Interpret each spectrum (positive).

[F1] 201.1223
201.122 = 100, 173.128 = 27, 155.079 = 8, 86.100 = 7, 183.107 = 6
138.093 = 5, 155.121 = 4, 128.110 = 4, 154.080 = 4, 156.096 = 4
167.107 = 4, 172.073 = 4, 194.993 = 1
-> Ion formula C9H17N2O3+; adduct and structure open. This scan alone may not settle the call. Retention 1.3 min.

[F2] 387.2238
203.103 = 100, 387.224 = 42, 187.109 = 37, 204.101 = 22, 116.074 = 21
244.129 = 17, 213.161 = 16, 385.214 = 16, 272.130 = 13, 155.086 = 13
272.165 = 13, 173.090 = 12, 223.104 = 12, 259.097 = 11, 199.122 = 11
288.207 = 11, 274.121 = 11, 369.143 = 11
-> Ion C17H31N4O6+, likely [M+H]+ of C17H30N4O6; structure open. Likely class: Polypeptides. This scan alone may not settle the call. Retention 1.3 min.
Peak formulas, by exact mass: 155.086 = C12H11+; 173.090 = C7H13N2O3+; 187.109 = C8H15N2O3+; 199.122 = C13H15N2+; 203.103 = C8H15N2O4+; 204.101 = C12H14NO2+; 213.161 = C11H21N2O2+; 223.104 = C6H15N4O5+; 244.129 = C10H18N3O4+; 272.130 = C16H18NO3+; 274.121 = C14H16N3O3+; 387.224 = precursor

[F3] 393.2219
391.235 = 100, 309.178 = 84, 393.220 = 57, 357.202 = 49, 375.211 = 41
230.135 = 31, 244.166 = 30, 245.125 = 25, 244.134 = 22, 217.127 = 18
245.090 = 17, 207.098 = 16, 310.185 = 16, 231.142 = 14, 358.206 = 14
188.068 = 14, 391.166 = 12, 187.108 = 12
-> Tentative composition C17H33N2O8+. This scan alone may not settle the call. Retention 1.3 min.
Peak formulas, by exact mass: 187.108 = C8H15N2O3+; 207.098 = C7H15N2O5+; 244.134 = C15H18NO2+; 309.178 = C16H25N2O4+ (loss of CH8O4); 310.185 = C13H28NO7+ (loss of C4H5NO); 357.202 = C17H29N2O6+ (loss of 2 H2O); 375.211 = C17H31N2O7+ (loss of H2O); 393.220 = precursor

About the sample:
Organism or sample type: Staphylococcus caprae
Acquired on: maXis
Extract: methanol
Medium: Tryptic Soy Broth
Material: bacterial culture supernatant extract
Setting: healthy human skin isolate
Data set: Staphylococcus healthy skin isolates
Repository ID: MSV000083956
